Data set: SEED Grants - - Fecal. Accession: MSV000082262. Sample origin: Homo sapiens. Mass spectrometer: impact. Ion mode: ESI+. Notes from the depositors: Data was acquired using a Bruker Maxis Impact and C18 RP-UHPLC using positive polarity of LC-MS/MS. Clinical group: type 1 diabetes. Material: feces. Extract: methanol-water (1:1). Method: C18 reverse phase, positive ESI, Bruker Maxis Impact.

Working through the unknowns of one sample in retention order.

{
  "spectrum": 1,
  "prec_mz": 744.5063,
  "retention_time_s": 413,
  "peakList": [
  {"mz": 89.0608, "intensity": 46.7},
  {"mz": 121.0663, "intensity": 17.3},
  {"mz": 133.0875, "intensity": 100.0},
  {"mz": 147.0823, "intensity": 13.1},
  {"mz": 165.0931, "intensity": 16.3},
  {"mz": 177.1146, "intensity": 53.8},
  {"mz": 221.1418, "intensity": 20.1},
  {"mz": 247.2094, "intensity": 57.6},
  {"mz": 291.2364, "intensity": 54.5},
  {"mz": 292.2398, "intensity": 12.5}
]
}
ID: By mass alone: 89.0608 C4H9O2+. Often a marker: 89.0608 (polyethylene glycol unit); isomers are possible. No formula scored well. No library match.

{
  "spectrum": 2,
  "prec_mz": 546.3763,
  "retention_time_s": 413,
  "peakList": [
  {"mz": 89.0608, "intensity": 60.7, "ion": "C4H9O2+"},
  {"mz": 102.0690, "intensity": 18.9},
  {"mz": 121.0661, "intensity": 52.1, "ion": "C8H9O+"},
  {"mz": 124.0821, "intensity": 17.2},
  {"mz": 133.0874, "intensity": 100.0},
  {"mz": 147.0824, "intensity": 22.0},
  {"mz": 165.0930, "intensity": 23.1},
  {"mz": 177.1145, "intensity": 52.8},
  {"mz": 247.2094, "intensity": 61.8},
  {"mz": 291.2362, "intensity": 36.7}
]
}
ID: Best ion formula, uncertain: C26H57ClNO8+. The call may need more than this one scan. (p = 0.50)

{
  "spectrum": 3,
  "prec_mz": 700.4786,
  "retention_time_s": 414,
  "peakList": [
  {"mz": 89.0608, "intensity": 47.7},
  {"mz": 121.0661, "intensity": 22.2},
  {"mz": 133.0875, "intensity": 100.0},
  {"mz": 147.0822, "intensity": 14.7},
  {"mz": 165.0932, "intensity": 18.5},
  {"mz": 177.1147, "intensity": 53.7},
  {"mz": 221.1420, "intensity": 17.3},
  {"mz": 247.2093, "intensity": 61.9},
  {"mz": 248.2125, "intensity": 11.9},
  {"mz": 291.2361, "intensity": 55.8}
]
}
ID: By mass alone: 89.0608 C4H9O2+. Often a marker: 89.0608 (polyethylene glycol unit); isomers are possible. No formula scored well. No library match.

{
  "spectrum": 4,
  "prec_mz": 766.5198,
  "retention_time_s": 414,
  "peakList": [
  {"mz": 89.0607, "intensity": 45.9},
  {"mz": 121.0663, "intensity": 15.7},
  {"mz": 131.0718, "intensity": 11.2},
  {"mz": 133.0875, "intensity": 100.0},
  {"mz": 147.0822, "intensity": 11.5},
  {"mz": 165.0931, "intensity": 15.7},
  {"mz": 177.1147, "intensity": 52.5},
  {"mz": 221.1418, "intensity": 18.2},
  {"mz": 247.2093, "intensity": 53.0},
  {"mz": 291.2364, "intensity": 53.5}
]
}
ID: By mass alone: 89.0607 C4H9O2+. Often a marker: 89.0607 (polyethylene glycol unit); isomers are possible. No formula scored well. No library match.

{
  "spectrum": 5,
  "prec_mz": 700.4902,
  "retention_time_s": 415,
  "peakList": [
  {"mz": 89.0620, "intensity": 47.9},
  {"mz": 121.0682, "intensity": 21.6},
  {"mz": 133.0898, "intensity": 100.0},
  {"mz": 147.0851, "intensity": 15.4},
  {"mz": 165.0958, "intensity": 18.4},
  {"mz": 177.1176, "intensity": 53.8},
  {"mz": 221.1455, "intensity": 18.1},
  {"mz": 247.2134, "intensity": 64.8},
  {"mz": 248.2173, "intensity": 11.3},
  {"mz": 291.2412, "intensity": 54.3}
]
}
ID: Best ion formula, uncertain: C34H70NO13+. The call may need more than this one scan.

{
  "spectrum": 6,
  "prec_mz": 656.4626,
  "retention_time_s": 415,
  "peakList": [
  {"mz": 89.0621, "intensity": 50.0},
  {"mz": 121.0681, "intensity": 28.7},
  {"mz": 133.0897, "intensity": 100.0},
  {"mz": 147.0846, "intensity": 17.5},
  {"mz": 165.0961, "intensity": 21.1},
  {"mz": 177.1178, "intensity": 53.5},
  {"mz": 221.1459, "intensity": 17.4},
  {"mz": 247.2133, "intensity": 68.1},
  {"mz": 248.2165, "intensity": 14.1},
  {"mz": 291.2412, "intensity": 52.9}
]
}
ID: Best ion formula, uncertain: C32H66NO12+. The call may need more than this one scan.

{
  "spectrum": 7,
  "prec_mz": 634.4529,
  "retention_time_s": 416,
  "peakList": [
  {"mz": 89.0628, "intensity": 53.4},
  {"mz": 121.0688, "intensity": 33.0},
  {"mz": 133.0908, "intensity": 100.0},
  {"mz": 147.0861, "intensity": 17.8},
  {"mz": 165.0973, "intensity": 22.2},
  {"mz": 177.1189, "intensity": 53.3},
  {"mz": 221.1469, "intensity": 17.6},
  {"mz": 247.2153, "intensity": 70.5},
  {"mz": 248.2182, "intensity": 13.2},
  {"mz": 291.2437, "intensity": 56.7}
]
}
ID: Composition C33H64NO10+; not identified further. Some main peaks are unassigned, so the spectrum may be mixed.

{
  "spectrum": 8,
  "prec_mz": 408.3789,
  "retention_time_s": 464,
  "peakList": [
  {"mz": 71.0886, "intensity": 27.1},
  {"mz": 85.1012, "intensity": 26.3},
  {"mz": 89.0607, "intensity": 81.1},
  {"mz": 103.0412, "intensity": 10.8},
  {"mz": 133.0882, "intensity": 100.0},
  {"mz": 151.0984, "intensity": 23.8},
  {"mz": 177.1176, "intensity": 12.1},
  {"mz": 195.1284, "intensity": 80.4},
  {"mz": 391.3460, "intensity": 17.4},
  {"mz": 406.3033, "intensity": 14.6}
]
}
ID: By mass alone: 89.0607 C4H9O2+, 85.1012 C6H13+. Often a marker: 89.0607 (polyethylene glycol unit); isomers are possible. No formula scored well. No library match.

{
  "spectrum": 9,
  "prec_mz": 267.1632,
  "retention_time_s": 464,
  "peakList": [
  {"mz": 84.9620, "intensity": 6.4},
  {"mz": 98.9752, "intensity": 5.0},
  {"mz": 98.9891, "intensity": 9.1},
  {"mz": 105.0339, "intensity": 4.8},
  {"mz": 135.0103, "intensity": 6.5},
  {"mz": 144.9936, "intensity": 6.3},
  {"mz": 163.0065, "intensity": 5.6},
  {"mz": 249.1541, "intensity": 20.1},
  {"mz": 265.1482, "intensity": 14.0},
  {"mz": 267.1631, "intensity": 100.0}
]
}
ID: Neutral losses: H2O to 249.1541. Formula candidates: C12H27O4S+ 0.70. The first would be C12H26O4S as [M+H]+. Assuming C12H27O4S+: main product ions: 249.1541 C12H25O3S+, 135.0103 C4H7O3S+, 98.9891 C4H3OS+, 98.9752 H3O4S+. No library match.

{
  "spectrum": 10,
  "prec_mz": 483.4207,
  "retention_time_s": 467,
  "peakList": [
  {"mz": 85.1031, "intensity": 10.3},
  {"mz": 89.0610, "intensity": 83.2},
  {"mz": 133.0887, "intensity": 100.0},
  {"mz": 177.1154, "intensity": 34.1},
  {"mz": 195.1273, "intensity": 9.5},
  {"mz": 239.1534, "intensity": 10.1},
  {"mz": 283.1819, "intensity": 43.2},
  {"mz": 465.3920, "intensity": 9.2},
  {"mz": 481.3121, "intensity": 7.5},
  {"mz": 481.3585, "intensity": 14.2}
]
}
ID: By mass alone: 89.0610 C4H9O2+. Often a marker: 89.0610 (polyethylene glycol unit); isomers are possible. No formula scored well. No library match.

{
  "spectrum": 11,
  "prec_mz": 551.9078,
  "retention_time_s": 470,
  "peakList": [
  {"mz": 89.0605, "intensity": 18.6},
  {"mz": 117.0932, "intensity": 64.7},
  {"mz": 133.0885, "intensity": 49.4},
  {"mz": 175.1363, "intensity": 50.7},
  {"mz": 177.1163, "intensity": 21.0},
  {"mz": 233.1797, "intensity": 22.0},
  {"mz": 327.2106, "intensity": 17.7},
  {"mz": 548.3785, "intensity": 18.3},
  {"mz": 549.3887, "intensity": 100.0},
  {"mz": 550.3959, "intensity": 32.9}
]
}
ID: By mass alone: 89.0605 C4H9O2+. Often a marker: 89.0605 (polyethylene glycol unit); isomers are possible. No formula scored well. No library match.

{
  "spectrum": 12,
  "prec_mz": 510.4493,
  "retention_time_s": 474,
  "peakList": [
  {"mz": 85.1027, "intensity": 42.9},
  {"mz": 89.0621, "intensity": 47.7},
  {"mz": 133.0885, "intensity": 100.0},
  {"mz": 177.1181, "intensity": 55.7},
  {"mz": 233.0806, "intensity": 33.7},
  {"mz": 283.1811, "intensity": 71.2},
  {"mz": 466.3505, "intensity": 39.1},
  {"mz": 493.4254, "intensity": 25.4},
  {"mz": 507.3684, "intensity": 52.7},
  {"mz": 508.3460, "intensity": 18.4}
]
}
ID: Neutral losses: NH3 to 493.4254. By mass alone: 85.1027 C6H13+. No formula scored well. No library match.

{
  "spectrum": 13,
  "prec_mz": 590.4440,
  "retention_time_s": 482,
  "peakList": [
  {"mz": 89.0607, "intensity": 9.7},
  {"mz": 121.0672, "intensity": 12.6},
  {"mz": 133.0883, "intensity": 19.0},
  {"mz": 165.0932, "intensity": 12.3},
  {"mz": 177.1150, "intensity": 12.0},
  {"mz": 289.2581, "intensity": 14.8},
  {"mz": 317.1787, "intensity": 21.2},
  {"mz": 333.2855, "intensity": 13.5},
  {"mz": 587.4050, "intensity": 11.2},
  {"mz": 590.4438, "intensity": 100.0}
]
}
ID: Best ion formula, uncertain: C35H60NO6+. The call may need more than this one scan. (p = 0.62)

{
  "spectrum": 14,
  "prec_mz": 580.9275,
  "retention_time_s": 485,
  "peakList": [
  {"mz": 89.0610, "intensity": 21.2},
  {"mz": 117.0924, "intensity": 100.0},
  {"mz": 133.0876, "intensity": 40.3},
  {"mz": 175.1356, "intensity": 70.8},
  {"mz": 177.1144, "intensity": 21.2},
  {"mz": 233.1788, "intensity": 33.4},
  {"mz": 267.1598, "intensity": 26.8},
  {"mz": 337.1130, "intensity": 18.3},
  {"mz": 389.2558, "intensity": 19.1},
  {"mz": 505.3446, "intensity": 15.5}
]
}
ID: By mass alone: 117.0924 C6H13O2+, 89.0610 C4H9O2+. Often a marker: 89.0610 (polyethylene glycol unit); isomers are possible. No formula scored well. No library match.

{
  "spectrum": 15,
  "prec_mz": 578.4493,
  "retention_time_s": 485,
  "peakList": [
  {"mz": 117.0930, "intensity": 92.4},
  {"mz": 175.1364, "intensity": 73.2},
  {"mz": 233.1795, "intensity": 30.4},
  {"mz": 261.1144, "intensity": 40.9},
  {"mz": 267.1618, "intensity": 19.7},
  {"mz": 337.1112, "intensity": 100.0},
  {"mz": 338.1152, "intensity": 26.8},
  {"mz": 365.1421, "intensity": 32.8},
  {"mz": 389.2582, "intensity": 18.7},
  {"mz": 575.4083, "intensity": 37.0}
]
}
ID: No formula scored well. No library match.

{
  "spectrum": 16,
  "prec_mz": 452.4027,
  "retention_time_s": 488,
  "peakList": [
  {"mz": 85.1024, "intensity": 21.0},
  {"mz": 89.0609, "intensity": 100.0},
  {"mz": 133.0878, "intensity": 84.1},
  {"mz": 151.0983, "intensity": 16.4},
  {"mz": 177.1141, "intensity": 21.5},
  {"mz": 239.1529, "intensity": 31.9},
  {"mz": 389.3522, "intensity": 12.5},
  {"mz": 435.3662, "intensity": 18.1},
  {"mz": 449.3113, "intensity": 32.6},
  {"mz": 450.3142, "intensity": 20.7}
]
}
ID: By mass alone: 89.0609 C4H9O2+, 85.1024 C6H13+. Often a marker: 89.0609 (polyethylene glycol unit); isomers are possible. No formula scored well. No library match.

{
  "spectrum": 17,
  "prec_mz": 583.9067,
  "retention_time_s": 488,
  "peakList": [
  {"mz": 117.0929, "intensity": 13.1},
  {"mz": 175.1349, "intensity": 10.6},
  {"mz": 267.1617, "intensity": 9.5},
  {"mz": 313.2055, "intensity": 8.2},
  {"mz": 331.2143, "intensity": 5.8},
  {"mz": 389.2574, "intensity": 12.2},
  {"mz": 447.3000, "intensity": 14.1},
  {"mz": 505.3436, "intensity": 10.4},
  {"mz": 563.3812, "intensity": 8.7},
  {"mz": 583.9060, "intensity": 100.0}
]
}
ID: No formula scored well. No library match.

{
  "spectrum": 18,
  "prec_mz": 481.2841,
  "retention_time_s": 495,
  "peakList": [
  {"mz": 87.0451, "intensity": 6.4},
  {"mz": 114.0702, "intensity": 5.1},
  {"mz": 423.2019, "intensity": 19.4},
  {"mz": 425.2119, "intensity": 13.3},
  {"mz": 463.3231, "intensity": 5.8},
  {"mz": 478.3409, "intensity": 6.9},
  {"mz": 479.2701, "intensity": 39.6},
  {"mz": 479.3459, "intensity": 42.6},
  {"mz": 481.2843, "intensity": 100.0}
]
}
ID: Best ion formula, uncertain: C32H37N2O2+. This scan alone may not settle the call.

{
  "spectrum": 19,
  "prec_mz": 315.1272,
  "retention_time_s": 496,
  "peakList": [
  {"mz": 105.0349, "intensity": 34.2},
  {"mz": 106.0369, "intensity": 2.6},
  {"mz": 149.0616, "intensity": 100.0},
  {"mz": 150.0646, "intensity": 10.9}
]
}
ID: Best ion formula, uncertain: C18H19O5+. Some main peaks are unassigned, so the spectrum may be mixed.

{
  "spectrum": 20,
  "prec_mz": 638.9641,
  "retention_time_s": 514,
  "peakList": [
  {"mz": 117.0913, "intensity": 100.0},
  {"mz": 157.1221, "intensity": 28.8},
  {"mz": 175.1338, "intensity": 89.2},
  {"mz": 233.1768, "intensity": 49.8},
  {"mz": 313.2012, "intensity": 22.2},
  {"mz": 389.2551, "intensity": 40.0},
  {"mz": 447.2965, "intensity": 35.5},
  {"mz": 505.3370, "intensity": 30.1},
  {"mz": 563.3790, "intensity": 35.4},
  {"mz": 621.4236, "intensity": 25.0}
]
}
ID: No formula scored well. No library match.

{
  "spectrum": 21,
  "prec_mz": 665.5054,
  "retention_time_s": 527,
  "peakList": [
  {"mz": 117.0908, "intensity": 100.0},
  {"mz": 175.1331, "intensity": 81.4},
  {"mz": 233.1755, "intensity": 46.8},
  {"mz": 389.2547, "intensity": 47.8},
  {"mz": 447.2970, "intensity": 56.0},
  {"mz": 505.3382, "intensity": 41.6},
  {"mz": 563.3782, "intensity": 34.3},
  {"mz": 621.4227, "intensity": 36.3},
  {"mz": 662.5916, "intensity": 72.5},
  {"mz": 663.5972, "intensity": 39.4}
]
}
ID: No formula scored well. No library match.

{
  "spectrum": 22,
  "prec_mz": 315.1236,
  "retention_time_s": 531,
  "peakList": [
  {"mz": 105.0335, "intensity": 28.8, "ion": "C7H5O+"},
  {"mz": 149.0596, "intensity": 100.0, "ion": "C9H9O2+"},
  {"mz": 150.0642, "intensity": 11.7},
  {"mz": 313.3300, "intensity": 3.3}
]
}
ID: [M+H]+ of C18H18O5; probably Diethylene glycol dibenzoate, O=C(OCCOCCOC(=O)c1ccccc1)c1ccccc1 or a near isomer. (p = 0.89).
Structure candidates for C18H18O5 [M+H]+, most likely first: Diethylene glycol dibenzoate, O=C(OCCOCCOC(=O)c1ccccc1)c1ccccc1 (0.42) | not listed (0.58)

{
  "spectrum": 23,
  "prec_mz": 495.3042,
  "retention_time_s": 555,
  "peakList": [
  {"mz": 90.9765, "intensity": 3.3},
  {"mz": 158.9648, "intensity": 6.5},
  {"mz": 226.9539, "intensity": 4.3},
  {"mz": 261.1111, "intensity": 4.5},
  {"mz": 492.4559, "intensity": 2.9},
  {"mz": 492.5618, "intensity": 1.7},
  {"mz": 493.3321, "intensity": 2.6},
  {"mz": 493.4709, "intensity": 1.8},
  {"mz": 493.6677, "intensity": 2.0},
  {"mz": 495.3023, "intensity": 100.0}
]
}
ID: Composition C29H45NaO3P+; not identified further. Another ion of the same compound would help confirm this.

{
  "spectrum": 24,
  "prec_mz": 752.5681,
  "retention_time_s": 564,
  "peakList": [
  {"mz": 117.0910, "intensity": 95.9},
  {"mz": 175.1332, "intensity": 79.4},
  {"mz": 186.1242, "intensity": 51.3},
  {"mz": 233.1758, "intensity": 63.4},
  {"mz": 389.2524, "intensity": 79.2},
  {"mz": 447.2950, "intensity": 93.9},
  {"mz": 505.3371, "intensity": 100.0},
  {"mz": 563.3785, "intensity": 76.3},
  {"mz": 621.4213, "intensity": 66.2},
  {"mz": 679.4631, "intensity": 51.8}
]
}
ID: Formula candidates: C43H78NO9+ 0.25. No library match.

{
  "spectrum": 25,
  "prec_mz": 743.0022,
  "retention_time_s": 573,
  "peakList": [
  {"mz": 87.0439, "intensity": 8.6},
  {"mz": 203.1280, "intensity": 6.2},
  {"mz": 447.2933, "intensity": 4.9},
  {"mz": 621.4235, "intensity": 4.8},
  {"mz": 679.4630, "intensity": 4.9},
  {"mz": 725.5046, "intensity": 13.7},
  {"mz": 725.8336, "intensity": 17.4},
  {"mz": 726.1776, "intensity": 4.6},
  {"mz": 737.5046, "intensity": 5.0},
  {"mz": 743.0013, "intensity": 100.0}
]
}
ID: By mass alone: 87.0439 C4H7O2+. No formula scored well. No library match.

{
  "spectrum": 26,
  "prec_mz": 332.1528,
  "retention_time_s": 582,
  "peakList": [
  {"mz": 105.0343, "intensity": 30.0, "ion": "C7H5O+"},
  {"mz": 149.0594, "intensity": 100.0, "ion": "C9H9O2+"},
  {"mz": 150.0627, "intensity": 7.5}
]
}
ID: [M+NH4]+ of C18H18O5; probably Diethylene glycol dibenzoate, O=C(OCCOCCOC(=O)c1ccccc1)c1ccccc1 or a near isomer. Likely class: Benzene and substituted derivatives. (p = 0.89).
Structure candidates for C18H18O5 [M+NH4]+, most likely first: Diethylene glycol dibenzoate, O=C(OCCOCCOC(=O)c1ccccc1)c1ccccc1 (0.49) | not listed (0.51)

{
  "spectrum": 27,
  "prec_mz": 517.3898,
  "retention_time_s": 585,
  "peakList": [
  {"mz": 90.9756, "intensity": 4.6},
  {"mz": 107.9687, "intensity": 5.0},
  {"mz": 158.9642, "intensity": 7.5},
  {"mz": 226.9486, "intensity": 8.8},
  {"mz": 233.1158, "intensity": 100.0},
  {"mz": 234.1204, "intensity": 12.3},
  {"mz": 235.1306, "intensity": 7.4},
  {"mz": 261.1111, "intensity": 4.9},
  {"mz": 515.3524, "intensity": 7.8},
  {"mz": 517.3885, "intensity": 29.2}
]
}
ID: C30H54NaO5+; most likely C30H54O5 as [M+Na]+. No structure assigned. (p = 0.86)

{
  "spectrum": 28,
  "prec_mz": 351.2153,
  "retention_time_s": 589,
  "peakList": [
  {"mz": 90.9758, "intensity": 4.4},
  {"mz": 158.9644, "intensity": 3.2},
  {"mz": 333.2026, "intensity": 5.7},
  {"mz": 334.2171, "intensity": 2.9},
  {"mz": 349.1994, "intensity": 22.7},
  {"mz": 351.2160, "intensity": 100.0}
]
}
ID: Neutral losses: H2O to 333.2026. Formula candidates: C20H31O5+ 0.93. The first would be C20H30O5 as [M+H]+. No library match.

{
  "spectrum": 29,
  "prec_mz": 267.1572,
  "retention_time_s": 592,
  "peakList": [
  {"mz": 249.1464, "intensity": 22.7, "ion": "C13H22NaO3+ (loss of H2O)"},
  {"mz": 265.1400, "intensity": 16.2},
  {"mz": 267.1580, "intensity": 100.0, "ion": "precursor"}
]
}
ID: Tentatively Brassylic acid, O=C(O)CCCCCCCCCCCC(=O)O or a related isomer (C13H24O4, [M+Na]+). (p = 0.54).
Structure candidates for C13H24O4 [M+Na]+, most likely first: Brassylic acid, O=C(O)CCCCCCCCCCCC(=O)O (0.20) | 7-Megastigmene-3,5,6,9-tetraol, CC(O)C=CC1(O)C(C)(C)CC(O)CC1(C)O (0.03) | not listed (0.77)

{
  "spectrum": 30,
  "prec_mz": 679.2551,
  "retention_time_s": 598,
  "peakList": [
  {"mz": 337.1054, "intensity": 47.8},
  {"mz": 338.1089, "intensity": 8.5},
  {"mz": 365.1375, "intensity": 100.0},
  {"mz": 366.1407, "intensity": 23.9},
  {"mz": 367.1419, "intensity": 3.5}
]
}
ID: Formula candidates: C33H43O15+ 0.22; C40H39O10+ 0.12. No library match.

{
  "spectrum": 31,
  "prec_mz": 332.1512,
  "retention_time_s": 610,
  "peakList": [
  {"mz": 105.0341, "intensity": 33.5, "ion": "C7H5O+"},
  {"mz": 149.0597, "intensity": 100.0, "ion": "C9H9O2+"},
  {"mz": 150.0627, "intensity": 4.7}
]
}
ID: [M+NH4]+ of C18H18O5; probably Diethylene glycol dibenzoate, O=C(OCCOCCOC(=O)c1ccccc1)c1ccccc1 or a near isomer. Likely class: Benzene and substituted derivatives. (p = 0.89).
Structure candidates for C18H18O5 [M+NH4]+, most likely first: Diethylene glycol dibenzoate, O=C(OCCOCCOC(=O)c1ccccc1)c1ccccc1 (0.49) | not listed (0.51)

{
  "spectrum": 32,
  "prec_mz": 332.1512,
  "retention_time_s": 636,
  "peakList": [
  {"mz": 105.0330, "intensity": 32.6, "ion": "C7H5O+"},
  {"mz": 149.0594, "intensity": 100.0, "ion": "C9H9O2+"},
  {"mz": 150.0635, "intensity": 8.2}
]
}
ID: [M+NH4]+ of C18H18O5; probably Diethylene glycol dibenzoate, O=C(OCCOCCOC(=O)c1ccccc1)c1ccccc1 or a near isomer. Likely class: Benzene and substituted derivatives. (p = 0.89).
Structure candidates for C18H18O5 [M+NH4]+, most likely first: Diethylene glycol dibenzoate, O=C(OCCOCCOC(=O)c1ccccc1)c1ccccc1 (0.49) | not listed (0.51)

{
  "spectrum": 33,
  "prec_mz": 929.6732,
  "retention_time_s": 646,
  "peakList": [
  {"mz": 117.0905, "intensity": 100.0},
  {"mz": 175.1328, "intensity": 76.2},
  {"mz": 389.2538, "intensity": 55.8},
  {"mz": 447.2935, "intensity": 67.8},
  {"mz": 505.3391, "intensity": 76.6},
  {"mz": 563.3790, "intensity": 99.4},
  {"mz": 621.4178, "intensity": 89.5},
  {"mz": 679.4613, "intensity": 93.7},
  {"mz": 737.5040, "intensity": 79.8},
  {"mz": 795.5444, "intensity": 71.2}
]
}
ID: No formula scored well. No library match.

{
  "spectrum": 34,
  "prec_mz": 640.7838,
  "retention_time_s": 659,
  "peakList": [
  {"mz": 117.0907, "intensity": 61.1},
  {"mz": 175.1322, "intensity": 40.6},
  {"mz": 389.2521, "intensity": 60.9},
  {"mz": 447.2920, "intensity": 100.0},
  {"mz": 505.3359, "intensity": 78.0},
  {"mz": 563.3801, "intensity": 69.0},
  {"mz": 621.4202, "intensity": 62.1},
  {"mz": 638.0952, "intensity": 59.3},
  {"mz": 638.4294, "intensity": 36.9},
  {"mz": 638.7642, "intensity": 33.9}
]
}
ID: No formula scored well. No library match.
